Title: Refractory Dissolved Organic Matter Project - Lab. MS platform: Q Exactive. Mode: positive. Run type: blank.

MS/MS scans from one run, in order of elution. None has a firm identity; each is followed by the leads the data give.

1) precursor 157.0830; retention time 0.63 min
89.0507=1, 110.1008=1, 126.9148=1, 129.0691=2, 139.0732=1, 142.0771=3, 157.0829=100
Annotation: Losses from the precursor: H2O to 139.0732.

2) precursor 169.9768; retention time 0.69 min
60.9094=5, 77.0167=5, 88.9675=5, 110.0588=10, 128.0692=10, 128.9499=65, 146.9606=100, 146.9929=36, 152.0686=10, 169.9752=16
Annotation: Likely inorganic or metal-containing ion.

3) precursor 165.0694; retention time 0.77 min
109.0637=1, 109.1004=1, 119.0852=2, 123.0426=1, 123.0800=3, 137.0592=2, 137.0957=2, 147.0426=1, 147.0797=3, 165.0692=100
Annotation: No annotation.

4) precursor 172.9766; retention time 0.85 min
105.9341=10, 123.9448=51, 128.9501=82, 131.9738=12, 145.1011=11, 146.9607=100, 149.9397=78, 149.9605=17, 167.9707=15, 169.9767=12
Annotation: Likely inorganic or metal-containing ion.

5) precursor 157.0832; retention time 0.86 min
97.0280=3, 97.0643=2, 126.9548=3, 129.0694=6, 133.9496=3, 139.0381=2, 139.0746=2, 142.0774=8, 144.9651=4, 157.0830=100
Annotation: Fragments with one fitting formula: 97.0280 C5H5O2+.

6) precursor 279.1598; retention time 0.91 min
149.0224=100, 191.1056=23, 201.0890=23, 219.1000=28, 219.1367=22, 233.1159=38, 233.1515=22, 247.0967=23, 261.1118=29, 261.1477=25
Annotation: No confident match or formula.

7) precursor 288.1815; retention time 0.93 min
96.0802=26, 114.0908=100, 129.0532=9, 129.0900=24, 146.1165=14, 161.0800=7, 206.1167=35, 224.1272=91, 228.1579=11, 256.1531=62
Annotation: Fragments with one fitting formula: 146.1165 C7H16NO2+, 114.0908 C6H12NO+, 96.0802 C6H10N+.

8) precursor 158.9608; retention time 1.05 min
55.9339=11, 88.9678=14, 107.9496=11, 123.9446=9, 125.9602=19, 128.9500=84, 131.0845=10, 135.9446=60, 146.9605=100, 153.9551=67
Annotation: Likely inorganic or metal-containing ion.

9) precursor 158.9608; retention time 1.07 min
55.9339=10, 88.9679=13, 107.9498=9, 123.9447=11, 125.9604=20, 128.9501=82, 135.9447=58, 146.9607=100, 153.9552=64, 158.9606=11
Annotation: Likely inorganic or metal-containing ion.

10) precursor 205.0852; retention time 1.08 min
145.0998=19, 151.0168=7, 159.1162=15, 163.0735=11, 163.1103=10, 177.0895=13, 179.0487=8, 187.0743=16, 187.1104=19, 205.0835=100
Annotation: Losses from the precursor: H2O to 187.0743, CO to 177.0895, C2H2O to 163.0735.

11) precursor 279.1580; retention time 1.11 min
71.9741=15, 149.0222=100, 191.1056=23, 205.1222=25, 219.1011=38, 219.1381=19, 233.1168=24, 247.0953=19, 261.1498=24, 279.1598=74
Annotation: Likely formula C16H22O4 ([M+H]+, ion C16H23O4+).
Peaks: 279.1598: C16H23O4+ (precursor) | 233.1168: C14H17O3+ (C2H6O lost) | 219.1011: C13H15O3+ (C3H8O lost) | 205.1222: C13H17O2+ (C3H6O2 lost) | 191.1056: C12H15O2+ (C4H8O2 lost) | 149.0222: C8H5O3+

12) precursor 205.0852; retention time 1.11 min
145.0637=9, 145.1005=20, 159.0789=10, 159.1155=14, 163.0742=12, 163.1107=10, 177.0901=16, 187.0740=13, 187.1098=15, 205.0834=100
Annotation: Losses from the precursor: H2O to 187.0740, CO to 177.0901, C2H2O to 163.0742, CH2O2 to 159.0789. Fragments with one fitting formula: 145.1005 C11H13+.

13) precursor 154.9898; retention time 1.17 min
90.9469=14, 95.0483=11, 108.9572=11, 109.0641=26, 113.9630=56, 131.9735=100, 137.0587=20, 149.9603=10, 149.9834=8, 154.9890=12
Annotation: Likely inorganic or metal-containing ion.

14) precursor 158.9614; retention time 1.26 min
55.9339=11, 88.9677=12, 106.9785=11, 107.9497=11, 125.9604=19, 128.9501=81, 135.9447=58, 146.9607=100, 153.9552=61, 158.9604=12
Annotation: Likely inorganic or metal-containing ion.

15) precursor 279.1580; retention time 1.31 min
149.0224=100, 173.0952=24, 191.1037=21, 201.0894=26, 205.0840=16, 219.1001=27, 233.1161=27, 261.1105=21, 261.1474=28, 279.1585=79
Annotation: Likely formula C16H22O4 ([M+H]+, ion C16H23O4+). Class: Benzene and substituted derivatives.
Peaks: 279.1585: C16H23O4+ (precursor) | 261.1474: C16H21O3+ (H2O lost) | 233.1161: C14H17O3+ (C2H6O lost) | 219.1001: C13H15O3+ (C3H8O lost) | 205.0840: C12H13O3+ (C4H10O lost) | 201.0894: C13H13O2+ (C3H10O2 lost) | 173.0952: C12H13O+ | 149.0224: C8H5O3+
Chance of each structure for C16H22O4 [M+H]+: Dibutyl phthalate, CCCCOC(=O)c1ccccc1C(=O)OCCCC: 0.34 | Octyl hydrogen phthalate, CCCCCCCCOC(=O)c1ccccc1C(=O)O: 0.03 | 2-Methyl butyl propyl phthalate, CCCOC(=O)c1ccccc1C(=O)OCC(C)CC: 0.03 | Diisobutyl phthalate, CC(C)COC(=O)c1ccccc1C(=O)OCC(C)C: 0.03 | other: 0.57

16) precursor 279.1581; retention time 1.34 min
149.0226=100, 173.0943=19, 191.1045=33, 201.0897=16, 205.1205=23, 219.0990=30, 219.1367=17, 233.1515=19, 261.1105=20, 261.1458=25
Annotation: Likely formula C16H22O4 ([M+H]+, ion C16H23O4+).

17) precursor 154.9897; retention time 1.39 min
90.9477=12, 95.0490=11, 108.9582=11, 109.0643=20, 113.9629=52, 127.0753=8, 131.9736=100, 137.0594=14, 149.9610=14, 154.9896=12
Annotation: Likely inorganic or metal-containing ion.

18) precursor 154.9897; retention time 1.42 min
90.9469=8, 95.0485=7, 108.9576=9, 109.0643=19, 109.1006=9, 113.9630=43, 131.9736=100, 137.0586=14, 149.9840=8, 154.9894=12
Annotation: Reads as iron adduct ion (FeC4H7N2O+).

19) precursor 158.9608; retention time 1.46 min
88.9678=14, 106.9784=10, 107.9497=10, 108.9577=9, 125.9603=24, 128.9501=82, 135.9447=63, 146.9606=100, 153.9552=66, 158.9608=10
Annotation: Likely inorganic or metal-containing ion.

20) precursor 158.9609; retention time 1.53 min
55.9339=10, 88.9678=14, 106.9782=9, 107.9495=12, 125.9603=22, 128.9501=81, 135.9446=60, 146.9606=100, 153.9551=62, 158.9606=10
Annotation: Likely inorganic or metal-containing ion.

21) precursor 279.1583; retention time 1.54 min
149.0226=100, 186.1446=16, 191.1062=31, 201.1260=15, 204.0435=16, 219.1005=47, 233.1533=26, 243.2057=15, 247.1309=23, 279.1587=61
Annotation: Likely formula C16H22O4 ([M+H]+, ion C16H23O4+). Class: Benzene and substituted derivatives.
Peaks: 279.1587: C16H23O4+ (precursor) | 247.1309: C15H19O3+ (CH4O lost) | 233.1533: C15H21O2+ (CH2O2 lost) | 219.1005: C13H15O3+ (C3H8O lost) | 201.1260: C14H17O+ (C2H6O3 lost) | 191.1062: C12H15O2+ (C4H8O2 lost) | 149.0226: C8H5O3+

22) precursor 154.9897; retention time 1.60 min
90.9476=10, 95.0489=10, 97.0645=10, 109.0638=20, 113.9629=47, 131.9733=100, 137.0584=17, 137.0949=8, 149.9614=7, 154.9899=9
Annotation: Likely inorganic or metal-containing ion.

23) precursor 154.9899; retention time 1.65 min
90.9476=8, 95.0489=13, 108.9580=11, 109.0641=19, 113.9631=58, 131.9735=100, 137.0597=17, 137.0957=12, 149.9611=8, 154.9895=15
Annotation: Likely inorganic or metal-containing ion.

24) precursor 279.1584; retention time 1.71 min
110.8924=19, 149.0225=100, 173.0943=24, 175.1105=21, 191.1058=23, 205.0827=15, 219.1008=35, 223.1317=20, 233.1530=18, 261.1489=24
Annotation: Likely formula C16H22O4 ([M+H]+, ion C16H23O4+). Class: Benzene and substituted derivatives.
Peaks: 233.1530: C15H21O2+ (CH2O2 lost) | 223.1317: C13H19O3+ (C3H4O lost) | 219.1008: C13H15O3+ (C3H8O lost) | 191.1058: C12H15O2+ (C4H8O2 lost) | 175.1105: C12H15O+ | 149.0225: C8H5O3+
Chance of each structure for C16H22O4 [M+H]+: Dibutyl phthalate, CCCCOC(=O)c1ccccc1C(=O)OCCCC: 0.34 | Diisobutyl phthalate, CC(C)COC(=O)c1ccccc1C(=O)OCC(C)C: 0.03 | Octyl hydrogen phthalate, CCCCCCCCOC(=O)c1ccccc1C(=O)O: 0.03 | other: 0.60

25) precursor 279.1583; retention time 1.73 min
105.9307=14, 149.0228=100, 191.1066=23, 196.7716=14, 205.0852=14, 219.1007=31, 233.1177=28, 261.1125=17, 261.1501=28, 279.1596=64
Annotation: Tentatively Dibutyl phthalate, CCCCOC(=O)c1ccccc1C(=O)OCCCC or a related isomer (C16H22O4, [M+H]+). Class: Benzene and substituted derivatives.
Peaks: 279.1596: C16H23O4+ (precursor) | 219.1007: C13H15O3+ (C3H8O lost) | 205.0852: C12H13O3+ (C4H10O lost) | 191.1066: C12H15O2+ (C4H8O2 lost) | 149.0228: C8H5O3+
Chance of each structure for C16H22O4 [M+H]+: Dibutyl phthalate, CCCCOC(=O)c1ccccc1C(=O)OCCCC: 0.43 | Butyl isobutyl phthalate, CCCCOC(=O)c1ccccc1C(=O)OCC(C)C: 0.08 | Diisobutyl phthalate, CC(C)COC(=O)c1ccccc1C(=O)OCC(C)C: 0.04 | other: 0.45

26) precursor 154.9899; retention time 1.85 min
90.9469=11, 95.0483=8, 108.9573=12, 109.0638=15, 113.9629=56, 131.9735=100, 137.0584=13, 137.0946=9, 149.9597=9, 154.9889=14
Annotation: Likely inorganic or metal-containing ion.

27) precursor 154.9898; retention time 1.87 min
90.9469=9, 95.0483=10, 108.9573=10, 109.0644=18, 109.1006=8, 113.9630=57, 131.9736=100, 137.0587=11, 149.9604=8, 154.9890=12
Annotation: Likely inorganic or metal-containing ion.

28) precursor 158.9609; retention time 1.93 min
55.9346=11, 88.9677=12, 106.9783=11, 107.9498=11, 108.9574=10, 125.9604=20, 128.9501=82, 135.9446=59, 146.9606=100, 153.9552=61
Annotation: Likely inorganic or metal-containing ion.

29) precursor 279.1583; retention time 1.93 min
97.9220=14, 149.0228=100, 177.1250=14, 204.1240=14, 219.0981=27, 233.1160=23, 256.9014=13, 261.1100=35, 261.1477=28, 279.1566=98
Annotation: Likely formula C16H22O4 ([M+H]+, ion C16H23O4+). Class: Benzene and substituted derivatives.
Peaks: 279.1566: C16H23O4+ (precursor) | 261.1477: C16H21O3+ (H2O lost) | 233.1160: C14H17O3+ (C2H6O lost) | 149.0228: C8H5O3+
Chance of each structure for C16H22O4 [M+H]+: Octyl hydrogen phthalate, CCCCCCCCOC(=O)c1ccccc1C(=O)O: 0.18 | Diisobutyl phthalate, CC(C)COC(=O)c1ccccc1C(=O)OCC(C)C: 0.04 | Dibutyl phthalate, CCCCOC(=O)c1ccccc1C(=O)OCCCC: 0.03 | other: 0.75

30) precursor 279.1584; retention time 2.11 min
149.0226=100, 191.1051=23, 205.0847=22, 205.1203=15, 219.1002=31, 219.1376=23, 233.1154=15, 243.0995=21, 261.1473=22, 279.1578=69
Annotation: Tentatively Dibutyl phthalate, CCCCOC(=O)c1ccccc1C(=O)OCCCC or a related isomer (C16H22O4, [M+H]+). Class: Benzene and substituted derivatives.
Peaks: 279.1578: C16H23O4+ (precursor) | 261.1473: C16H21O3+ (H2O lost) | 233.1154: C14H17O3+ (C2H6O lost) | 219.1376: C14H19O2+ (C2H4O2 lost) | 219.1002: C13H15O3+ (C3H8O lost) | 205.0847: C12H13O3+ (C4H10O lost) | 191.1051: C12H15O2+ (C4H8O2 lost) | 149.0226: C8H5O3+
Chance of each structure for C16H22O4 [M+H]+: Dibutyl phthalate, CCCCOC(=O)c1ccccc1C(=O)OCCCC: 0.43 | Butyl isobutyl phthalate, CCCCOC(=O)c1ccccc1C(=O)OCC(C)C: 0.09 | other: 0.48

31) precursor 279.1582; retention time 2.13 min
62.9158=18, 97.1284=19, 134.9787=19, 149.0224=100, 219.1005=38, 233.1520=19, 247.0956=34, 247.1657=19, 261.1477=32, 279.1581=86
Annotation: Likely formula C16H22O4 ([M+H]+, ion C16H23O4+). Class: Benzene and substituted derivatives.
Peaks: 279.1581: C16H23O4+ (precursor) | 261.1477: C16H21O3+ (H2O lost) | 233.1520: C15H21O2+ (CH2O2 lost) | 219.1005: C13H15O3+ (C3H8O lost) | 149.0224: C8H5O3+

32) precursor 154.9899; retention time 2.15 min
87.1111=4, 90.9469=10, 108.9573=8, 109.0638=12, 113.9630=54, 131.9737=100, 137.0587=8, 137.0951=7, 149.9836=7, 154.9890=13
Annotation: Likely inorganic or metal-containing ion.

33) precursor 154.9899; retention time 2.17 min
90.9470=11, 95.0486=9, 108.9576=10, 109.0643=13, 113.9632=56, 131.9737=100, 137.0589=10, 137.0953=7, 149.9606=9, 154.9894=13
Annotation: Likely inorganic or metal-containing ion.

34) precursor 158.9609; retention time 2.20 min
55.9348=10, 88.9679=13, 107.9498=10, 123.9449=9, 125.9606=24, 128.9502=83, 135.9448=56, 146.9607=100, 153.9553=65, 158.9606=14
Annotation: Likely inorganic or metal-containing ion.
